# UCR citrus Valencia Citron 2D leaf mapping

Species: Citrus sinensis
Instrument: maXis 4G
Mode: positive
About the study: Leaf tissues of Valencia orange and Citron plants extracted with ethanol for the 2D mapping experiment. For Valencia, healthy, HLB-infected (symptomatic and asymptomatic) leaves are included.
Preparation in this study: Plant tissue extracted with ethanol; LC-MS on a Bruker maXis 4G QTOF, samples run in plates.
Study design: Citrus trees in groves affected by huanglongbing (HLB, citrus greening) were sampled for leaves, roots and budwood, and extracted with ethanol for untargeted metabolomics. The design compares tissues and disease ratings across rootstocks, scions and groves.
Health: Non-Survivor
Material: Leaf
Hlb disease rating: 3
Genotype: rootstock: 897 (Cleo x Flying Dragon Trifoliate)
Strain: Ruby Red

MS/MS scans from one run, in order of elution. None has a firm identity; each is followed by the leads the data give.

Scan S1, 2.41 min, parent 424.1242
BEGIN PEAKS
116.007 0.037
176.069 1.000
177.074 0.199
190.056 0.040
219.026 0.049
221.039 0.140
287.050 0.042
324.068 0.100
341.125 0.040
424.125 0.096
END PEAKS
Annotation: C19H22NO10+; most likely C19H21NO10 as [M+H]+. No structure assigned. This scan alone may not settle the call.
Peak assignments: 424.125 = C19H22NO10+ precursor | 176.069 = C10H10NO2+
Ranked candidates for C19H21NO10 [M+H]+: Cn1c(=O)cc(OC2OC(COC(=O)CC(=O)O)C(O)C(O)C2O)c2ccccc21 (in silico) 0.10 | other 0.90

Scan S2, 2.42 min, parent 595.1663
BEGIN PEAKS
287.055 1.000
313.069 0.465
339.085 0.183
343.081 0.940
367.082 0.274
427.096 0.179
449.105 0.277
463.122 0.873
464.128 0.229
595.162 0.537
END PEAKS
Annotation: Ion formula C27H31O15+; adduct and structure open. This scan alone may not settle the call.
Peak assignments: 595.162 = C27H31O15+ precursor | 463.122 = C22H23O11+ | 449.105 = C21H21O11+ | 367.082 = C20H15O7+ | 343.081 = C18H15O7+ | 339.085 = C19H15O6+ | 313.069 = C17H13O6+ | 287.055 = C15H11O6+

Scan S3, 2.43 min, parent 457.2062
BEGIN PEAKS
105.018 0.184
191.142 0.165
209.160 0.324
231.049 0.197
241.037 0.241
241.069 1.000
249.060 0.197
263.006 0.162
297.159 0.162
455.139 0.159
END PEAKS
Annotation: Best ion formula, uncertain: C22H33O10+. This scan alone may not settle the call.

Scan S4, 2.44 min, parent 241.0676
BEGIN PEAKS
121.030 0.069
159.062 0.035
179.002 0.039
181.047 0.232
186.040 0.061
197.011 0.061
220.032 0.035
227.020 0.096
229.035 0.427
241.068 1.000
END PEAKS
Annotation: Ion formula C9H14NaO6+; adduct and structure open.

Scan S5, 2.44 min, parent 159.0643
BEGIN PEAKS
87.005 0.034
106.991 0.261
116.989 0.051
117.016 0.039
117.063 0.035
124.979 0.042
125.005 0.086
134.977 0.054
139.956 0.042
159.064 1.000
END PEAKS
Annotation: Best ion formula, uncertain: C7H11O4+. This scan alone may not settle the call.

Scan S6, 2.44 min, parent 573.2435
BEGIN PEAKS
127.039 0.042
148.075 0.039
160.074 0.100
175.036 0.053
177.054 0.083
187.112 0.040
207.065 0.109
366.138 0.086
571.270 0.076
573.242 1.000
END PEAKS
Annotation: Best ion formula, uncertain: C29H37N2O10+. This scan alone may not settle the call.
Peak assignments: 573.242 = C29H37N2O10+ precursor | 366.138 = C14H24NO10+ | 207.065 = C11H11O4+ | 187.112 = C13H15O+ | 177.054 = C10H9O3+ | 175.036 = C5H7N2O5+ | 160.074 = C10H10NO+ | 148.075 = C9H10NO+ | 127.039 = C6H7O3+

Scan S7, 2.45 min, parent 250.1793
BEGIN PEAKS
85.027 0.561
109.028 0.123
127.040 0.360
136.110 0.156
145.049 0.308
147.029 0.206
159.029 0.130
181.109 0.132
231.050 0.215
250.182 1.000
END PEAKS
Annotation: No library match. No confident formula.

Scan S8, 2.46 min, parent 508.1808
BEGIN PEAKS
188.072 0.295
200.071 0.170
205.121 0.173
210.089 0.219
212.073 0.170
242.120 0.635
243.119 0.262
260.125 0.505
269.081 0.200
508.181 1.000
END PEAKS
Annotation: C24H30NO11+; most likely C24H29NO11 as [M+H]+. No structure assigned. This scan alone may not settle the call.
Peak assignments: 508.181 = C24H30NO11+ precursor | 269.081 = C16H13O4+ | 205.121 = C13H17O2+ | 200.071 = C12H10NO2+ | 188.072 = C11H10NO2+

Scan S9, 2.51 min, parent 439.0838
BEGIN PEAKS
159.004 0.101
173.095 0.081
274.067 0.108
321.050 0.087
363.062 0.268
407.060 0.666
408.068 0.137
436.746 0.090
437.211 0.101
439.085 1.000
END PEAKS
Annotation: C17H20NaO12+; most likely C17H20O12 as [M+Na]+. No structure assigned. This scan alone may not settle the call.
Peak assignments: 439.085 = C17H20NaO12+ precursor | 407.060 = C16H16NaO11+ loss of CH4O | 159.004 = C7H4NaO3+

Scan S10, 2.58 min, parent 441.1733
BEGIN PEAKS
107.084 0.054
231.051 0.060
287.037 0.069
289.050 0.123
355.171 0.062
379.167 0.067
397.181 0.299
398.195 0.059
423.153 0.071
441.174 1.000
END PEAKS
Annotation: Best ion formula, uncertain: C19H30NaO10+.
Peak assignments: 441.174 = C19H30NaO10+ precursor | 397.181 = C18H30NaO8+ loss of CO2 | 355.171 = C16H28NaO7+ loss of C3H2O3 | 289.050 = C9H14NaO9+ | 231.051 = C9H11O7+

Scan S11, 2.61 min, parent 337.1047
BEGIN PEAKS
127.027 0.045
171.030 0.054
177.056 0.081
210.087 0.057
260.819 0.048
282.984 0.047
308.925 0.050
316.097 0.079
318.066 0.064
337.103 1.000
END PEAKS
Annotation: Best ion formula, uncertain: C18H18NaO5+. This scan alone may not settle the call.

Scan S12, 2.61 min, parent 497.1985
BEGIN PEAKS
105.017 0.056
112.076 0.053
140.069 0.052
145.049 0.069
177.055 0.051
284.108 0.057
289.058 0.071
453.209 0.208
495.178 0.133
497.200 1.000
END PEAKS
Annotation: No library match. No confident formula. Losses from the precursor: CO2 to 453.209. By mass alone: 105.017 C3H5O4+.

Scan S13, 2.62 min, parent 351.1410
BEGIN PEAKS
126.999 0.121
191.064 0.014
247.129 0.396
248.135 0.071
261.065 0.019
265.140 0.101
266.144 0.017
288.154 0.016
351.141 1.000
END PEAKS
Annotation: C16H24NaO7+; most likely C16H24O7 as [M+Na]+. No structure assigned.
Peak assignments: 265.140 = C13H22NaO4+ loss of C3H2O3 | 247.129 = C13H20NaO3+ | 126.999 = C3H4NaO4+

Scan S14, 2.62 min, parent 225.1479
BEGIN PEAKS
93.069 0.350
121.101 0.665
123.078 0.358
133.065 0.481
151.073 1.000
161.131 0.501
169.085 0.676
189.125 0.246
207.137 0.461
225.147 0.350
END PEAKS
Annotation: Ion formula C13H21O3+; adduct and structure open.
Peak assignments: 225.147 = C13H21O3+ precursor | 207.137 = C13H19O2+ loss of H2O | 189.125 = C13H17O+ loss of 2 H2O | 169.085 = C9H13O3+ loss of C4H8 | 161.131 = C12H17+ loss of CH2O2 + H2O | 121.101 = C9H13+ | 93.069 = C7H9+

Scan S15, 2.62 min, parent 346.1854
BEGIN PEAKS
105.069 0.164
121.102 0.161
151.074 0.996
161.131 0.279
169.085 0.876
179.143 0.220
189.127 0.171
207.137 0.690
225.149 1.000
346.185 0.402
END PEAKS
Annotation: Best ion formula, uncertain: C16H28NO7+.
Peak assignments: 346.185 = C16H28NO7+ precursor | 225.149 = C13H21O3+ | 207.137 = C13H19O2+ | 189.127 = C13H17O+ | 179.143 = C12H19O+ | 169.085 = C9H13O3+ | 161.131 = C12H17+ | 151.074 = C9H11O2+ | 121.102 = C9H13+ | 105.069 = C8H9+

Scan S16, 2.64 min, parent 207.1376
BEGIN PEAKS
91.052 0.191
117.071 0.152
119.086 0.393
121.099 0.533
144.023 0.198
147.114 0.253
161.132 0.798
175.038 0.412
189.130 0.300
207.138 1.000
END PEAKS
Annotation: Ion formula C13H19O2+; adduct and structure open.

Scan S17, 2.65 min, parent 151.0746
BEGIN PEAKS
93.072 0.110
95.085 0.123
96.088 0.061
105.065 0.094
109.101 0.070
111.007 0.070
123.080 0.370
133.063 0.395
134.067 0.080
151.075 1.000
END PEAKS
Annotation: C9H11O2+; most likely C9H10O2 as [M+H]+. No structure assigned.
Peak assignments: 151.075 = C9H11O2+ precursor | 133.063 = C9H9O+ loss of H2O | 123.080 = C8H11O+ loss of CO | 95.085 = C7H11+ loss of C2O2
Ranked candidates for C9H10O2 [M+H]+: spiro[4.4]non-2-ene-1,4-dione, O=C1C=CC(=O)C12CCCC2 0.06 | 5-ethenylcyclohept-3-ene-1,2-dione, C=CC1C=CC(=O)C(=O)CC1 0.06 | 5-ethenyl-5-methyl-4-oxocyclopentene-1-carbaldehyde, C=CC1(C)C(=O)CC=C1C=O 0.06 | other 0.82

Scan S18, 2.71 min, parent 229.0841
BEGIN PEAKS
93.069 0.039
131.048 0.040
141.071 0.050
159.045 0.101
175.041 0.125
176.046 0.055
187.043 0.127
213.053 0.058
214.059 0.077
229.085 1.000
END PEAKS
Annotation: Ion formula C14H13O3+; adduct and structure open. This scan alone may not settle the call.

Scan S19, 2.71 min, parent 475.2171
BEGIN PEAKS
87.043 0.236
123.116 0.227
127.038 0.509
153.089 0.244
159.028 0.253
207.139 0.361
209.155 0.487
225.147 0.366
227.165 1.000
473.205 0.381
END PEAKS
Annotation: C22H35O11+; most likely C22H34O11 as [M+H]+. No structure assigned.
Peak assignments: 227.165 = C13H23O3+ | 225.147 = C13H21O3+ | 209.155 = C13H21O2+ | 207.139 = C13H19O2+ | 159.028 = C6H7O5+ | 153.089 = C9H13O2+ | 127.038 = C6H7O3+ | 123.116 = C9H15+ | 87.043 = C4H7O2+

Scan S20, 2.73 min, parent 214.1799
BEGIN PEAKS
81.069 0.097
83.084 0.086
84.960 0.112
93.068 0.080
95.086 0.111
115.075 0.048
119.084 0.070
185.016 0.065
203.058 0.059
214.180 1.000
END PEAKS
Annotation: Best ion formula, uncertain: C12H24NO2+.

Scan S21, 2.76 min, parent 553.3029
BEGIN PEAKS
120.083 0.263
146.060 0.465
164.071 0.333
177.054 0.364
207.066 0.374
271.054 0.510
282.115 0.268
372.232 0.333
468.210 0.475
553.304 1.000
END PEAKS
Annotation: C30H41N4O6+; most likely C30H40N4O6 as [M+H]+. No structure assigned. This scan alone may not settle the call.
Peak assignments: 553.304 = C30H41N4O6+ precursor | 468.210 = C25H30N3O6+ loss of C5H11N | 372.232 = C26H30NO+ | 177.054 = C10H9O3+ | 164.071 = C9H10NO2+ | 146.060 = C9H8NO+

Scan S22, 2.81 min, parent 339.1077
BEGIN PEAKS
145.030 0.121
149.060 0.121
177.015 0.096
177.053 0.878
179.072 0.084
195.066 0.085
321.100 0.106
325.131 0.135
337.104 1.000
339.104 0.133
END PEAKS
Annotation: Ion formula C16H19O8+; adduct and structure open. This scan alone may not settle the call.

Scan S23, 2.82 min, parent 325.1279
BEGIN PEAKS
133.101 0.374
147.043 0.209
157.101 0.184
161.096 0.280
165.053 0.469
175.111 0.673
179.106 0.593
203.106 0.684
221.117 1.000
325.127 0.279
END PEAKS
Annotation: C16H21O7+; most likely C16H20O7 as [M+H]+. No structure assigned.
Peak assignments: 325.127 = C16H21O7+ precursor | 221.117 = C13H17O3+ | 203.106 = C13H15O2+ | 179.106 = C11H15O2+ | 175.111 = C12H15O+ | 165.053 = C9H9O3+ | 161.096 = C11H13O+ | 157.101 = C12H13+ | 147.043 = C9H7O2+ | 133.101 = C10H13+

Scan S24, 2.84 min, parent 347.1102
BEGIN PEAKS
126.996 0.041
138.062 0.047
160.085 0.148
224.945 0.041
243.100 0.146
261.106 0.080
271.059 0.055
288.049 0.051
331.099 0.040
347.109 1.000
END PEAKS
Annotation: Ion formula C16H20NaO7+; adduct and structure open. This ion alone may not settle the call.

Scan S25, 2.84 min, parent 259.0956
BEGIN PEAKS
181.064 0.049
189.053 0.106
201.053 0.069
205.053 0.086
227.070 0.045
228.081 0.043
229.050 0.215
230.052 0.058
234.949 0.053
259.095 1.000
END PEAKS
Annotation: Best ion formula, uncertain: C15H15O4+.

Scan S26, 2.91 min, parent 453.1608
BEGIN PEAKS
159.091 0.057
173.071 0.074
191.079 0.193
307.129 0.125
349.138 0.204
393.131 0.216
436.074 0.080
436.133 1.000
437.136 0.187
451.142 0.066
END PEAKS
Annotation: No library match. Formula candidates: C23H25N4O4S+, score 0.18; C21H24F3N4O2S+, score 0.15; C20H23F2N4O6+, score 0.14. Losses from the precursor: NH3 to 436.133.

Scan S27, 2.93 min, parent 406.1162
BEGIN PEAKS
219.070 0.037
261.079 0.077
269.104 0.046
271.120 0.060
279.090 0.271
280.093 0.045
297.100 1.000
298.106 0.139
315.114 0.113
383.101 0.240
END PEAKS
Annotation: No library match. Formula candidates: C16H24NO9S+, score 0.45.

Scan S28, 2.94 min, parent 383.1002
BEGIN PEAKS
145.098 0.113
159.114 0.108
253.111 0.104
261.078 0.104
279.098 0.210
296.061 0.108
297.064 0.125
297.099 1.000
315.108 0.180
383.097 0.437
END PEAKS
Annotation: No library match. No confident formula. Losses from the precursor: C3H2O3 to 297.099.

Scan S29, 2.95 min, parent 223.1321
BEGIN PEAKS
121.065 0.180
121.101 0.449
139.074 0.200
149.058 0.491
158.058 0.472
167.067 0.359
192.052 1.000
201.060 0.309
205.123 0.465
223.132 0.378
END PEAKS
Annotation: Best ion formula, uncertain: C13H19O3+.

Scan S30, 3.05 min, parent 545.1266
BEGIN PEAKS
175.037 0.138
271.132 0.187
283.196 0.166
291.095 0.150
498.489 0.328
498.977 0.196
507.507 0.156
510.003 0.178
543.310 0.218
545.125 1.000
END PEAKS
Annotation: Ion formula C24H26NaO13+; adduct and structure open. This ion alone may not settle the call.
